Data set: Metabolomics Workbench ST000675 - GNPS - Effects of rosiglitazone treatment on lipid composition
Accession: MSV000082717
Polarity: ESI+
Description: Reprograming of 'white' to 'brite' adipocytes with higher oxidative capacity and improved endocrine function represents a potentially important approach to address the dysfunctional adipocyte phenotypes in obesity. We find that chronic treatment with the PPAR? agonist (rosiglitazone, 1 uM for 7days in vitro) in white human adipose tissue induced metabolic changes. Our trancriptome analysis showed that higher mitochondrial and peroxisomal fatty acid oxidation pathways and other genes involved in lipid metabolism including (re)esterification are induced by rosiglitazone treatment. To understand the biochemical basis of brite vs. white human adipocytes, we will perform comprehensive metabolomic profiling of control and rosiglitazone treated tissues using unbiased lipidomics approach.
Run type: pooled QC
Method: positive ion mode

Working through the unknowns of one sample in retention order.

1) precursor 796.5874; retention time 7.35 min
[184.074, 16] [C5H15NO4P+]
[612.568, 16]
[613.574, 57]
[655.566, 40] [C43H75O4+]
[736.561, 13] [C43H79NO6P+]
[737.564, 100]
Interpretation: Tentative composition C45H83NO8P+. Likely class: Glycerophospholipids.

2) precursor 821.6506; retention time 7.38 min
[638.586, 13]
[762.577, 23] [C43H82NNaO6P+]
[821.651, 100] [precursor]
Interpretation: C46H91N2NaO6P+; most likely C46H91N2O6P as [M+Na]+. No structure assigned.

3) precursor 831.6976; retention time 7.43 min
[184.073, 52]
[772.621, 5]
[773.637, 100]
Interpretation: Tentative composition C47H96N2O7P+. This scan alone may not settle the call.

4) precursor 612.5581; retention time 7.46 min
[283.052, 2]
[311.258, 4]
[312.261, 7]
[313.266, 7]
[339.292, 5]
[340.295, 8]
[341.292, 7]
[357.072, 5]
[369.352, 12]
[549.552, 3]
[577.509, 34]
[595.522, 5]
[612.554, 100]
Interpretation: Ion formula C37H74NO5+; adduct and structure open.

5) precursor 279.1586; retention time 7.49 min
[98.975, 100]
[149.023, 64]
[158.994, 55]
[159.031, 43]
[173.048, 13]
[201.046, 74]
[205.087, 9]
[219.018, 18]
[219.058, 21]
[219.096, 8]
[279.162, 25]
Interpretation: Probably not a sample metabolite as such: calcium adduct ion, CaC10H27N2O4+.

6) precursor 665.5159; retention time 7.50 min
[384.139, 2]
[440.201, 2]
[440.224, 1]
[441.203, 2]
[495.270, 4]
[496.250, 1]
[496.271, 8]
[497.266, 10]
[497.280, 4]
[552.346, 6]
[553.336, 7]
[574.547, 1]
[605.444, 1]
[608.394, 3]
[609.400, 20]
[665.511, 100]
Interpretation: Ion formula C41H70NaO5+; adduct and structure open. This ion alone may not settle the call.

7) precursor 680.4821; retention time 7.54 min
[439.201, 6] [C26H32O4P+]
[495.265, 22] [C30H40O4P+]
[551.328, 27] [C34H48O4P+]
[607.391, 39] [C38H56O4P+]
[663.453, 100] [C42H64O4P+]
[680.479, 12] [precursor]
Interpretation: Likely Tris(2,4-di-tert-butylphenyl)phosphate, CC(C)(C)c1ccc(OP(=O)(Oc2ccc(C(C)(C)C)cc2C(C)(C)C)Oc2ccc(C(C)(C)C)cc2C(C)(C)C)c(C(C)(C)C)c1 (C42H63O4P, [M+NH4]+).
Ranked candidates for C42H63O4P [M+NH4]+: Tris(2,4-di-tert-butylphenyl)phosphate, CC(C)(C)c1ccc(OP(=O)(Oc2ccc(C(C)(C)C)cc2C(C)(C)C)Oc2ccc(C(C)(C)C)cc2C(C)(C)C)c(C(C)(C)C)c1, p=73%; tris(3,5-ditert-butylphenyl) phosphate, CC(C)(C)c1cc(OP(=O)(Oc2cc(C(C)(C)C)cc(C(C)(C)C)c2)Oc2cc(C(C)(C)C)cc(C(C)(C)C)c2)cc(C(C)(C)C)c1, p=4%; something else, p=23%

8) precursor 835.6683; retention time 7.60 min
[652.598, 14]
[776.591, 25] [C44H84NNaO6P+]
[835.665, 100] [precursor]
Interpretation: C47H93N2NaO6P+; most likely C47H93N2O6P as [M+Na]+. No structure assigned.

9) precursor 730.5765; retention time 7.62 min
[294.319, 2]
[307.301, 3] [C21H39O+]
[339.290, 48] [C21H39O3+]
[392.292, 26] [C20H43NO4P+]
[462.294, 4]
[589.555, 13] [C39H73O3+]
[730.573, 100] [precursor]
Interpretation: Tentatively the lipid PE O-36:2 (C41H80NO7P, [M+H]+).

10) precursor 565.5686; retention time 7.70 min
[281.294, 9] [C18H37N2+]
[282.281, 18] [C18H36NO+]
[299.309, 5]
[309.326, 6] [C20H41N2+]
[310.312, 29] [C20H40NO+]
[327.337, 9] [C20H43N2O+]
[547.531, 2]
[565.566, 100] [precursor]
Interpretation: Likely N-[2-(hexadecanoylamino)ethyl]octadecanamide, CCCCCCCCCCCCCCCCCC(=O)NCCNC(=O)CCCCCCCCCCCCCCC or a close isomer (C36H72N2O2, [M+H]+).
Ranked candidates for C36H72N2O2 [M+H]+: N-[2-(hexadecanoylamino)ethyl]octadecanamide, CCCCCCCCCCCCCCCCCC(=O)NCCNC(=O)CCCCCCCCCCCCCCC, p=73%; something else, p=27%

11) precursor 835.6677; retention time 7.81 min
[652.600, 12]
[776.591, 22] [C44H84NNaO6P+]
[835.668, 100] [precursor]
Interpretation: C47H93N2NaO6P+; most likely C47H93N2O6P as [M+Na]+. No structure assigned.

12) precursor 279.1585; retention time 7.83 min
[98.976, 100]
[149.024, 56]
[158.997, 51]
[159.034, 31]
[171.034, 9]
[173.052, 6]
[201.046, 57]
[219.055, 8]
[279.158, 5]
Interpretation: Probably not a sample metabolite as such: calcium adduct ion, CaC10H27N2O4+.

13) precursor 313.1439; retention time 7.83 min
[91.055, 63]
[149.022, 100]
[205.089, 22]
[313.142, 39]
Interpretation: Ion formula C19H21O4+; adduct and structure open. This scan alone may not settle the call.

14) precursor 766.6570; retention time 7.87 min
[184.077, 1] [C12H10NO+]
[236.235, 1]
[252.269, 2] [C17H34N+]
[264.269, 12] [C18H34N+]
[282.275, 1]
[340.358, 2] [C22H46NO+]
[369.355, 1] [C27H45+]
[444.344, 1]
[580.536, 2]
[581.544, 2]
[586.589, 8]
[588.610, 2] [C40H78NO+]
[604.575, 1]
[604.585, 1] [C43H74N+]
[604.615, 2]
[625.519, 1]
[703.575, 1]
[731.600, 1]
[766.655, 100] [precursor]
Interpretation: Likely the lipid HexCer 40:1;O2 (C46H89NO8, [M+H-H2O]+).

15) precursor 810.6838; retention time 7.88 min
[264.268, 23] [C18H34N+]
[612.609, 12] [C42H78NO+]
[630.619, 44] [C42H80NO2+]
[648.628, 5] [C42H82NO3+]
[792.670, 100] [C48H90NO7+]
[810.679, 52] [precursor]
Interpretation: Tentatively the lipid HexCer 42:2;O2 (C48H91NO8, [M+H]+).

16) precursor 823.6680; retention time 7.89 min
[640.599, 11]
[764.592, 23] [C43H84NNaO6P+]
[823.664, 100] [precursor]
Interpretation: Lipid SM 41:1;O2 (C46H93N2O6P, [M+Na]+); chains and positions are not fixed.

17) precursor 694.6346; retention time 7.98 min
[100.113, 5] [C6H14N+]
[579.538, 100]
[694.639, 12] [precursor]
Interpretation: Tentative composition C43H84NO5+.

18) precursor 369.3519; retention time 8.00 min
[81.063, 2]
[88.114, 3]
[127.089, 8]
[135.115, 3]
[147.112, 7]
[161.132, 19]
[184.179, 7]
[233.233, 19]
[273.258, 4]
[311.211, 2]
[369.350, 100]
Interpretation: Tentative composition C27H45+.

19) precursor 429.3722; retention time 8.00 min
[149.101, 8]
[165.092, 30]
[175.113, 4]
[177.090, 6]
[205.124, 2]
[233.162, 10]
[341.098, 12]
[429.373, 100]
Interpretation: Ion formula C29H49O2+; adduct and structure open.

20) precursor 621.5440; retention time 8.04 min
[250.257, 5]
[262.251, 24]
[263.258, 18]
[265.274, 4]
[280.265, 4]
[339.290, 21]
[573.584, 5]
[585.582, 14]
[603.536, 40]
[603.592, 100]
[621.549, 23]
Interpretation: Tentative composition C39H73O5+. Much of the strong signal is not assigned to this ion.

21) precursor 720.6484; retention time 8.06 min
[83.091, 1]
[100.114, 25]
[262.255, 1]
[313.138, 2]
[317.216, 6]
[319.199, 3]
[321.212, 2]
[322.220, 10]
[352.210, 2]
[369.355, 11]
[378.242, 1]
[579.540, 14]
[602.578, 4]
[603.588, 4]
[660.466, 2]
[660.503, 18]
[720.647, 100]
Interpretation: Tentative composition C45H86NO5+. This scan alone may not settle the call.

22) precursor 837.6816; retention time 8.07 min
[654.618, 12]
[778.612, 24] [C44H86NNaO6P+]
[837.684, 100] [precursor]
Interpretation: Lipid SM 42:1;O2 (C47H95N2O6P, [M+Na]+); chains and positions are not fixed.
